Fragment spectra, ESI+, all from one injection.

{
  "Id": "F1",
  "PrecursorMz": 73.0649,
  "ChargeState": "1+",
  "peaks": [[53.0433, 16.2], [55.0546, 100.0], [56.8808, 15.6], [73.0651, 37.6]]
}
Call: C4H9O+; most likely C4H8O as [M+H]+. No structure assigned. Class: Organooxygen compounds. Retention 1.3 min. Collision energy 35.
Assigned peaks: m/z 73.0651 C4H9O+ precursor; m/z 55.0546 C4H7+ (H2O lost)
Possible structures for C4H8O [M+H]+ (probability): Butanone, CCC(C)=O (0.47); 2-methylpropanal, CC(C)C=O (0.11); not listed (0.42)

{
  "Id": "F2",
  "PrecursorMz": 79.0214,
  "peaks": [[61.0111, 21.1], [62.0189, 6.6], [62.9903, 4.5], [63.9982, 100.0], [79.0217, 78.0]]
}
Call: Dimethyl sulfoxide, C[S+](C)[O-]; C2H6OS, [M+H]+. No standard was run. Retention 1.3 min. Collision energy 35.
Assigned peaks: m/z 79.0217 C2H7OS+ precursor; m/z 62.9903 CH3OS+ (CH4 lost); m/z 61.0111 C2H5S+ (H2O lost)
Possible structures for C2H6OS [M+H]+ (probability): Dimethyl sulfoxide, C[S+](C)[O-] (0.90); not listed (0.10)

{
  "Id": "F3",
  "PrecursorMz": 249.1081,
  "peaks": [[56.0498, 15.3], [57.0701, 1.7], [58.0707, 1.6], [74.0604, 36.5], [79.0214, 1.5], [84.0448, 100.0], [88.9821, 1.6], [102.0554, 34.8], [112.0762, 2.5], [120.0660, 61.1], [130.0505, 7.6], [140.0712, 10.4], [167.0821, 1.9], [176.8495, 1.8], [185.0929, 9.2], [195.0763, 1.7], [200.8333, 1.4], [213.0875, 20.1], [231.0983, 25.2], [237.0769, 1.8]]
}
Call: Likely gamma-glutamylthreonine, CC(O)C(NC(=O)CCC(N)C(=O)O)C(=O)O (C9H16N2O6, [M+H]+). Class: Carboxylic acids and derivatives. Retention 1.3 min. Collision energy 35.
Assigned peaks: m/z 231.0983 C9H15N2O5+ (H2O lost); m/z 213.0875 C9H13N2O4+ (2 H2O lost); m/z 185.0929 C8H13N2O3+ (CH2O2 + H2O lost); m/z 140.0712 C7H10NO2+ (C2H7NO4 lost); m/z 130.0505 C5H8NO3+ from *C(=O)CCC(N)C(=O)O; m/z 120.0660 C4H10NO3+ from *NC(C(=O)O)C(C)O; m/z 102.0554 C4H8NO2+ from *CCC(N)C(=O)O; m/z 84.0448 C4H6NO+ (C5H11NO5 lost); m/z 74.0604 C3H8NO+ (C6H9NO5 lost); m/z 56.0498 C3H6N+ (C6H11NO6 lost)
Possible structures for C9H16N2O6 [M+H]+ (probability): gamma-glutamylthreonine, CC(O)C(NC(=O)CCC(N)C(=O)O)C(=O)O (0.76); not listed (0.24)

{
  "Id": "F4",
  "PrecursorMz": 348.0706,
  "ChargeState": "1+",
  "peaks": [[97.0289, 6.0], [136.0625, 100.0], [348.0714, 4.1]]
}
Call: [M+H]+ of C10H14N5O7P; a weak lead is adenosine 5'-monophosphate, Nc1ncnc2c1ncn2C1OC(COP(=O)(O)O)C(O)C1O or something close to it. Retention 1.3 min. Collision energy 35.
Assigned peaks: m/z 348.0714 C10H15N5O7P+ precursor; m/z 136.0625 C5H6N5+; m/z 97.0289 C5H5O2+
Possible structures (probability): adenosine 5'-monophosphate, Nc1ncnc2c1ncn2C1OC(COP(=O)(O)O)C(O)C1O as [M+H]+ (0.41); 2'-Adenylic acid, Nc1ncnc2c1ncn2C1OC(CO)C(O)C1OP(=O)(O)O as [M+H]+ (0.11); 3'-AMP, Nc1ncnc2c1ncn2C1OC(CO)C(OP(=O)(O)O)C1O as [M+H]+ (0.05); Alpha-adenosine monophosphate, Nc1ncnc2ncn(C3OC(COP(=O)(O)O)C(O)C3O)c12 as [M+H]+ (0.04); Nc1ncnc2c1ncn2C1OC(CO)C(O[P+](O)(O)O)C1O as [M]+ (0.03); not listed (0.36)

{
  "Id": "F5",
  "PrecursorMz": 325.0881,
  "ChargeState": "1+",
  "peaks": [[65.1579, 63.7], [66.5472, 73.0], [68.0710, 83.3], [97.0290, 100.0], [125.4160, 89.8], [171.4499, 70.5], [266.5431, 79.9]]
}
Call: Composition C10H10N10NaO2+; not identified further. This ion alone may not settle the call. Some main peaks are unassigned, so the spectrum may be mixed. Retention 1.3 min. Collision energy 35.

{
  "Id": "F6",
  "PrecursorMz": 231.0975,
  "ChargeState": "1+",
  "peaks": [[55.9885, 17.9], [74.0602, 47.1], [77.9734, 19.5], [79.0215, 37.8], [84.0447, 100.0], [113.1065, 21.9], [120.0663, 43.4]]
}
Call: Composition C9H15N2O5+; not identified further. Class: Carboxylic acids and derivatives. This scan alone may not settle the call. Retention 1.3 min. Collision energy 35.
Assigned peaks: m/z 120.0663 C4H10NO3+ (C5H5NO2 lost); m/z 84.0447 C4H6NO+ (C5H9NO4 lost); m/z 74.0602 C3H8NO+ (C6H7NO4 lost)
Possible structures for C9H14N2O5 [M+H]+ (probability): CC(O)C(NC(=O)C1CCC(=O)N1)C(=O)O (0.14); not listed (0.86)

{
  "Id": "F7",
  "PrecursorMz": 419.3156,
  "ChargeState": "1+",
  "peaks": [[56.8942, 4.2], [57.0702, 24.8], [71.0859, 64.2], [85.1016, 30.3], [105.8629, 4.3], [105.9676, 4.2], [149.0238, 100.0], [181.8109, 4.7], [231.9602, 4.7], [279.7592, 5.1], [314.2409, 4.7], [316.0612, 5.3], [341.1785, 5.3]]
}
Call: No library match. Candidate ion formulas, none certain: C26H43O4+, score 0.86. If right, neutral C26H42O4, [M+H]+. If C26H43O4+: fragment formulas: 149.0238 C8H5O3+, 85.1016 C6H13+, 71.0859 C5H11+, 57.0702 C4H9+. Retention 1.3 min. Collision energy 35.

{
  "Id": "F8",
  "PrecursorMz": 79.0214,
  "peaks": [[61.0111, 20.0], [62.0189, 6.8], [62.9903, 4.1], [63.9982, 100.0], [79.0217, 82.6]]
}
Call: Dimethyl sulfoxide, C[S+](C)[O-]; C2H6OS, [M+H]+. No standard was run. Retention 1.3 min. Collision energy 35.
Assigned peaks: m/z 79.0217 C2H7OS+ precursor; m/z 62.9903 CH3OS+ (CH4 lost); m/z 61.0111 C2H5S+ (H2O lost)
Possible structures for C2H6OS [M+H]+ (probability): Dimethyl sulfoxide, C[S+](C)[O-] (0.90); not listed (0.10)

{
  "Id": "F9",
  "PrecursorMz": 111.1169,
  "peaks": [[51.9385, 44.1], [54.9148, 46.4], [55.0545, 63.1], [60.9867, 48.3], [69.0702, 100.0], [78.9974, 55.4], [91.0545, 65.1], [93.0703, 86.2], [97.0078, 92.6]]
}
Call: Composition C8H15+; not identified further. Some main peaks are unassigned, so the spectrum may be mixed. The spectrum may be mixed. Retention 1.3 min. Collision energy 35.

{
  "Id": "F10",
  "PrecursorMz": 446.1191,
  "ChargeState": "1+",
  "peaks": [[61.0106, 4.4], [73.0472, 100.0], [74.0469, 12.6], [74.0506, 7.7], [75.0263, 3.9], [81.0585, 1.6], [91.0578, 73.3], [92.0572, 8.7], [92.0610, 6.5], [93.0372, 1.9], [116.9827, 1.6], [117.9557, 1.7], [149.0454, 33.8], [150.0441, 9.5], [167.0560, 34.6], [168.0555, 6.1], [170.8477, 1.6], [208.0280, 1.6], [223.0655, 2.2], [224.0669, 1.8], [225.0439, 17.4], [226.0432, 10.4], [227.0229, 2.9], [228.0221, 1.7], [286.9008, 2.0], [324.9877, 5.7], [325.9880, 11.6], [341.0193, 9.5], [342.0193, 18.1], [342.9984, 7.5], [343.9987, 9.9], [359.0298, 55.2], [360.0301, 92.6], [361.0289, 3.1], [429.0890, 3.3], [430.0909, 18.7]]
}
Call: Likely siloxane background ion. Retention 1.3 min. Collision energy 35.

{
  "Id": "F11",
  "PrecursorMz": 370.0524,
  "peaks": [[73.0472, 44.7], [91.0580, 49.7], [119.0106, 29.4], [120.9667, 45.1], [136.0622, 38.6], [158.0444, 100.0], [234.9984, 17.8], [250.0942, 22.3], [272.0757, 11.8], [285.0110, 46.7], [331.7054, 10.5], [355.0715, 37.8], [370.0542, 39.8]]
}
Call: Tentatively adenosine 5'-monophosphate, Nc1ncnc2c1ncn2C1OC(COP(=O)(O)O)C(O)C1O (C10H14N5O7P, [M+Na]+). Retention 1.2 min. Collision energy 35.

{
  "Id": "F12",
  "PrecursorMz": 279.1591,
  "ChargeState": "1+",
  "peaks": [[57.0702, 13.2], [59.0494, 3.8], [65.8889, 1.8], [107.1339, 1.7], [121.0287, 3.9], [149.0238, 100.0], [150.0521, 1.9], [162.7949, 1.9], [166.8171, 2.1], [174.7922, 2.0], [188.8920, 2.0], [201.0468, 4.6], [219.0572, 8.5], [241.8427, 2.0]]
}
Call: [M+H]+ of C16H22O4; probably Dibutyl phthalate, CCCCOC(=O)c1ccccc1C(=O)OCCCC or a near isomer. Class: Benzene and substituted derivatives. Retention 1.3 min. Collision energy 35.
Assigned peaks: m/z 149.0238 C8H5O3+ (C8H18O lost); m/z 57.0702 C4H9+
Possible structures for C16H22O4 [M+H]+ (probability): Dibutyl phthalate, CCCCOC(=O)c1ccccc1C(=O)OCCCC (0.82); Diisobutyl phthalate, CC(C)COC(=O)c1ccccc1C(=O)OCC(C)C (0.06); not listed (0.12)

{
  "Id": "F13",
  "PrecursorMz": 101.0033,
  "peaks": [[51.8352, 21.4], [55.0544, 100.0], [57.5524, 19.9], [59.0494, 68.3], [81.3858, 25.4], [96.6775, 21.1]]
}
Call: Composition C2H6NaOS+; not identified further. This ion alone may not settle the call. Some main peaks are unassigned, so the spectrum may be mixed. Retention 1.2 min. Collision energy 35.

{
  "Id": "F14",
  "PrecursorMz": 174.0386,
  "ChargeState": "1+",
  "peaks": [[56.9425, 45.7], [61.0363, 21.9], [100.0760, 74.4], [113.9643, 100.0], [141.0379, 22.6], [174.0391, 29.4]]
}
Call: Composition C5H5N5NaO+; not identified further. This ion alone may not settle the call. Some main peaks are unassigned, so the spectrum may be mixed. Retention 1.3 min. Collision energy 35.

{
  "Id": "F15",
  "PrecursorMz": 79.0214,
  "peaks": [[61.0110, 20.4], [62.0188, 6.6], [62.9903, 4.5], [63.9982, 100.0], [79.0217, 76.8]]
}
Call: Dimethyl sulfoxide, C[S+](C)[O-]; C2H6OS, [M+H]+. No standard was run. Retention 1.2 min. Collision energy 35.
Assigned peaks: m/z 79.0217 C2H7OS+ precursor; m/z 62.9903 CH3OS+ (CH4 lost); m/z 61.0110 C2H5S+ (H2O lost)
Possible structures for C2H6OS [M+H]+ (probability): Dimethyl sulfoxide, C[S+](C)[O-] (0.90); not listed (0.10)

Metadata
Species: Vibrio cholerae
Mass spectrometer: Thermo Fusion Orbitrap
Material: bacterial cells
Strain: N16961 background
Method: rp pos
Sample: sample source: Bacterial origin; factor: mutanat
Study: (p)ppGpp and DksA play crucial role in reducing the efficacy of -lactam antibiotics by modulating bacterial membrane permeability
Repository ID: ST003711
